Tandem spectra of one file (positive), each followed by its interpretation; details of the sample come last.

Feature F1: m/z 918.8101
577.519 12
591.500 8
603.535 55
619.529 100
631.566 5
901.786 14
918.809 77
Ion formula probably C57H108NO7+. RT 586 s.
Peak formulas, by exact mass: 918.809: C57H108NO7+ precursor; 901.786: C57H105O7+ (loss of NH3); 631.566: C41H75O4+; 619.529: C39H71O5+; 603.535: C39H71O4+; 591.500: C37H67O5+; 577.519: C37H69O4+

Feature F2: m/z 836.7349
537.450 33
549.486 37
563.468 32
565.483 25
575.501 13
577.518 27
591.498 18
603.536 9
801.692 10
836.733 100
C51H98NO7+; most likely C51H94O7 as [M+NH4]+. No structure assigned. Class: Glycerolipids. Confidence 0.96. RT 547 s.
Peak formulas, by exact mass: 836.733: C51H98NO7+ precursor; 801.692: C51H93O6+ (loss of H2O + NH3); 603.536: C39H71O4+; 591.498: C37H67O5+; 577.518: C37H69O4+; 575.501: C37H67O4+; 565.483: C35H65O5+; 563.468: C35H63O5+; 549.486: C35H65O4+; 537.450: C33H61O5+

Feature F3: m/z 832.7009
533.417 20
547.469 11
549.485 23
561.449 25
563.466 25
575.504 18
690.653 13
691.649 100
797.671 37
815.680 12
Ion formula probably C51H94NO7+. Confidence 0.59. RT 527 s.
Peak formulas, by exact mass: 815.680: C51H91O7+ (loss of NH3); 690.653: C48H84NO+; 575.504: C37H67O4+; 563.466: C35H63O5+; 561.449: C35H61O5+; 549.485: C35H65O4+; 547.469: C35H63O4+; 533.417: C33H57O5+

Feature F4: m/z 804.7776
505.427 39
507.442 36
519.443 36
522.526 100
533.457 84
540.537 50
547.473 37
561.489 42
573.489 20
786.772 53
Ion formula probably C52H102NO4+. RT 585 s.

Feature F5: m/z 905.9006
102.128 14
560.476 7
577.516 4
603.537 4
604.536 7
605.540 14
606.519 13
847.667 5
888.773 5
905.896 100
Small ions: 102.128 C6H16N+. RT 588 s.

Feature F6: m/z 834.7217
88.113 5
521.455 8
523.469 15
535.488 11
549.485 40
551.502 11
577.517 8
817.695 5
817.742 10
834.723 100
Losses from the precursor: NH3 to 817.695. Small ions: 88.113 C5H14N+. RT 577 s.

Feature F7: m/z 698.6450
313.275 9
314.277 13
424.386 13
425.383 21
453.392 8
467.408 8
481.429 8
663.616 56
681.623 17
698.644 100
Ion formula probably C46H84NO3+. A better scan would help confirm this. RT 552 s.

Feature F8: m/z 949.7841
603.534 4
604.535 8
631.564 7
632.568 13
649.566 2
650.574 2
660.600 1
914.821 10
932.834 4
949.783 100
Ion formula C59H106NaO7+; adduct and structure open. This ion alone may not settle the call. RT 594 s.

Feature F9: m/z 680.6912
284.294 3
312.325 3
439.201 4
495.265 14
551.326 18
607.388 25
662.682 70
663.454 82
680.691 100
Ion formula C44H90NO3+; adduct and structure open. RT 566 s.

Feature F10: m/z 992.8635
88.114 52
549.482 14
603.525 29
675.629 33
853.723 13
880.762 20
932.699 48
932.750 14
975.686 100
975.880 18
Ion formula probably C64H114NO6+. RT 619 s.

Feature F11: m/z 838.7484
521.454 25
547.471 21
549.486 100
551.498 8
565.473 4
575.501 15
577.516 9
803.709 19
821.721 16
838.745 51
C51H100NO7+; most likely C51H96O7 as [M+NH4]+. No structure assigned. Class: Glycerolipids. Confidence 0.94. RT 547 s.
Peak formulas, by exact mass: 838.745: C51H100NO7+ precursor; 821.721: C51H97O7+ (loss of NH3); 803.709: C51H95O6+ (loss of H2O + NH3); 577.516: C37H69O4+; 549.486: C35H65O4+; 521.454: C33H61O4+

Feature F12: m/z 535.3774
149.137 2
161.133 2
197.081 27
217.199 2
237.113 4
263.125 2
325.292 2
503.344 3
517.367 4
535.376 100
Ion formula probably C35H51O4+. Confidence 0.69. RT 599 s.
Peak formulas, by exact mass: 535.376: C35H51O4+ precursor; 517.367: C35H49O3+ (loss of H2O); 237.113: C13H17O4+; 197.081: C10H13O4+; 161.133: C12H17+

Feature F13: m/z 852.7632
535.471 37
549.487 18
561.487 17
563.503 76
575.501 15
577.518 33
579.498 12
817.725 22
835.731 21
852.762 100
Ion formula probably C52H102NO7+. RT 557 s.
Peak formulas, by exact mass: 852.762: C52H102NO7+ precursor; 817.725: C52H97O6+ (loss of H2O + NH3); 579.498: C36H67O5+; 577.518: C37H69O4+; 563.503: C36H67O4+; 549.487: C35H65O4+; 535.471: C34H63O4+

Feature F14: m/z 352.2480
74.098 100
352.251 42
Ion formula C20H34NO4+; adduct and structure open. A better scan would help confirm this. RT 543 s.

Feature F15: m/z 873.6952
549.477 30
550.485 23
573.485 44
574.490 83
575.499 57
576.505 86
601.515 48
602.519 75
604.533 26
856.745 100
Ion formula probably C55H94NaO6+. This ion alone may not settle the call. Confidence 0.77. RT 603 s.
Peak formulas, by exact mass: 601.515: C37H70NaO4+; 575.499: C35H68NaO4+

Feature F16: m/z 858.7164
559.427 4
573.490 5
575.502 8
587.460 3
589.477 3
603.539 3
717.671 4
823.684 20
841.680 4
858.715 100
Ion formula probably C53H96NO7+. Confidence 0.67. RT 532 s.
Peak formulas, by exact mass: 858.715: C53H96NO7+ precursor; 823.684: C53H91O6+ (loss of H2O + NH3); 717.671: C47H89O4+; 575.502: C37H67O4+; 573.490: C37H65O4+

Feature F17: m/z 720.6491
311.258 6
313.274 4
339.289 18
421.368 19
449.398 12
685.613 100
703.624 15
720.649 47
Ion formula probably C45H86NO5+. RT 541 s.
Peak formulas, by exact mass: 720.649: C45H86NO5+ precursor; 703.624: C45H83O5+ (loss of NH3); 685.613: C45H81O4+ (loss of H2O + NH3); 449.398: C29H53O3+; 421.368: C27H49O3+; 339.289: C21H39O3+; 313.274: C19H37O3+; 311.258: C19H35O3+

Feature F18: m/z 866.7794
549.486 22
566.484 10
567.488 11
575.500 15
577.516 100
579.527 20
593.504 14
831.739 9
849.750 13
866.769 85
C53H104NO7+; most likely C53H100O7 as [M+NH4]+. No structure assigned. Class: Glycerolipids. Confidence 0.95. RT 573 s.
Peak formulas, by exact mass: 849.750: C53H101O7+ (loss of NH3); 831.739: C53H99O6+ (loss of H2O + NH3); 593.504: C36H67NO5+•; 577.516: C37H69O4+; 549.486: C35H65O4+

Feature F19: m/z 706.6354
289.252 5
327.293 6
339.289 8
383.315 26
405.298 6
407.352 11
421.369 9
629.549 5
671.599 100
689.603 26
Ion formula probably C44H84NO5+. RT 529 s.
Peak formulas, by exact mass: 671.599: C44H79O4+ (loss of H2O + NH3); 629.549: C41H73O4+ (loss of C3H11NO); 421.369: C27H49O3+; 407.352: C26H47O3+; 383.315: C23H43O4+; 339.289: C21H39O3+; 289.252: C20H33O+

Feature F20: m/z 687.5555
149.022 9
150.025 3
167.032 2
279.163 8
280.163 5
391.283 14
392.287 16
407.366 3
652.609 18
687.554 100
Ion formula probably C41H76NaO6+. This ion alone may not settle the call. Confidence 0.73. RT 534 s.
Peak formulas, by exact mass: 687.554: C41H76NaO6+ precursor; 167.032: C6H8NaO4+; 149.022: C6H6NaO3+

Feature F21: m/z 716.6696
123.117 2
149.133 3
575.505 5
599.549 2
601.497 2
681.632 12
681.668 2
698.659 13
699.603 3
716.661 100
Losses from the precursor: H2O to 698.659, H2O + NH3 to 681.632. Tentative formulas, best first: C50H86NO+ (score 0.74, explains 58%). If C50H86NO+: main product ions: 698.659 C50H84N+, 681.632 C50H81+, 149.133 C11H17+, 123.117 C9H15+. RT 572 s.

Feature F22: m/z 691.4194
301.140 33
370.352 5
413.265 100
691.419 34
Ion formula probably C40H60NaO8+. Confidence 0.68. RT 549 s.
Peak formulas, by exact mass: 691.419: C40H60NaO8+ precursor; 413.265: C24H38NaO4+; 301.140: C16H22NaO4+

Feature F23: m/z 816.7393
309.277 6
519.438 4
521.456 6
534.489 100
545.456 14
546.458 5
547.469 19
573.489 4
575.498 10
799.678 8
Ion formula probably C52H98NO5+. Confidence 0.56. RT 575 s.
Peak formulas, by exact mass: 573.489: C37H65O4+; 547.469: C35H63O4+; 545.456: C35H61O4+; 534.489: C34H64NO3+; 521.456: C33H61O4+; 519.438: C33H59O4+; 309.277: C20H37O2+

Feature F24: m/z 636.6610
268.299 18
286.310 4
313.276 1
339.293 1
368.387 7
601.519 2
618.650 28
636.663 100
Ion formula C42H86NO2+; adduct and structure open. Confidence 1.00. RT 561 s.
Peak formulas, by exact mass: 636.663: C42H86NO2+ precursor; 368.387: C24H50NO+; 286.310: C18H40NO+; 268.299: C18H38N+

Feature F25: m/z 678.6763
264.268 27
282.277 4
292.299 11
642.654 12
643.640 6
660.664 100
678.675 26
Tentatively the lipid Cer 44:1;O2 (C44H87NO3, [M+H]+). Confidence 0.67. RT 559 s.
Peak formulas, by exact mass: 678.675: C44H88NO3+ precursor; 660.664: C44H86NO2+ (loss of H2O); 643.640: C44H83O2+ (loss of H2O + NH3); 642.654: C44H84NO+ (loss of 2 H2O); 292.299: C20H38N+; 264.268: C18H34N+

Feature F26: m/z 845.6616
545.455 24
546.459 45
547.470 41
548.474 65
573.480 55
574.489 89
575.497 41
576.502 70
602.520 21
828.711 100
Ion formula C53H90NaO6+; adduct and structure open. This ion alone may not settle the call. RT 588 s.

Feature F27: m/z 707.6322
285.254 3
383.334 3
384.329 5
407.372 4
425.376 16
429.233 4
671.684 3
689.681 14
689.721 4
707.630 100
Ion formula probably C48H83O3+. RT 554 s.

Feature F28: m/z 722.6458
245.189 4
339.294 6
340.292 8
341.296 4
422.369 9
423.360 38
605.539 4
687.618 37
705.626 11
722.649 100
Ion formula probably C45H86NO5+. What was isolated is the M+2 isotope of that ion. Confidence 0.52. RT 537 s.

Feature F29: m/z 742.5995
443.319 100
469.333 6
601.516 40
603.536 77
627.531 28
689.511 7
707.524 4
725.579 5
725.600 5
C46H80NO6+; most likely C46H76O6 as [M+NH4]+. No structure assigned. Confidence 0.76. RT 539 s.
Possible structures for C46H76O6 [M+NH4]+ (probability): 1,3-bis[[(Z)-octadec-9-enoyl]oxy]propan-2-yl benzoate, CCCCCCCCC=CCCCCCCCC(=O)OCC(COC(=O)CCCCCCCC=CCCCCCCCC)OC(=O)c1ccccc1 (0.14); CCCCCCCCC=CCCCCCCCC(=O)OCC(COC(=O)c1ccccc1)OC(=O)CCCCCCCC=CCCCCCCCC (in silico) (0.13); CCCCCCCCC=CCCCCCCCC(=O)OCC(COc1ccc(C=O)cc1)OC(=O)CCCCCCCC=CCCCCCCCC (0.05); other (0.68)
Peak formulas, by exact mass: 627.531: C41H71O4+; 603.536: C39H71O4+; 601.516: C39H69O4+; 469.333: C30H45O4+

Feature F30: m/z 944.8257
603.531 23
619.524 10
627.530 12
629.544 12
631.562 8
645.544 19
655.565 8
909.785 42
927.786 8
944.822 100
Ion formula probably C59H110NO7+. RT 578 s.
Peak formulas, by exact mass: 944.822: C59H110NO7+ precursor; 909.785: C59H105O6+ (loss of H2O + NH3); 655.565: C43H75O4+; 645.544: C41H73O5+; 603.531: C39H71O4+

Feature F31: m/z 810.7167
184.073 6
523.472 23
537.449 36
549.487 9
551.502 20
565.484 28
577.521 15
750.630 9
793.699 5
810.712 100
C49H96NO7+; most likely C49H92O7 as [M+NH4]+. No structure assigned. Confidence 0.71. RT 544 s.
Peak formulas, by exact mass: 810.712: C49H96NO7+ precursor; 577.521: C37H69O4+; 565.484: C35H65O5+; 551.502: C35H67O4+; 549.487: C35H65O4+; 537.449: C33H61O5+; 523.472: C33H63O4+; 184.073: C9H12O4+•

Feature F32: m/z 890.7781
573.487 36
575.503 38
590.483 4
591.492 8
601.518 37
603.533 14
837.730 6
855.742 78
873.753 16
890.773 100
Losses from the precursor: NH3 to 873.753, H2O + NH3 to 855.742. RT 549 s.

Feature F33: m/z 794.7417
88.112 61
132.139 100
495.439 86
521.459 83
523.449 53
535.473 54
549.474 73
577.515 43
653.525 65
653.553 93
Small ions: 132.139 C7H18NO+, 88.112 C5H14N+. RT 555 s.

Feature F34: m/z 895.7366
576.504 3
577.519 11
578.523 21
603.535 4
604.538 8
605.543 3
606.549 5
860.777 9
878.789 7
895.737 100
Ion formula probably C55H100NaO7+. RT 575 s.

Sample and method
Source: Homo sapiens
Strain: HuH-7_Lok
Medium: delipidated serum DMEM
Dose: 200 µM oleate for 24 h
Material: HuH-7_Lok liver cell line cells
Genotype: TM6SF2 knockdown (shRNA)
Treatment: BSA-oleate
Dataset: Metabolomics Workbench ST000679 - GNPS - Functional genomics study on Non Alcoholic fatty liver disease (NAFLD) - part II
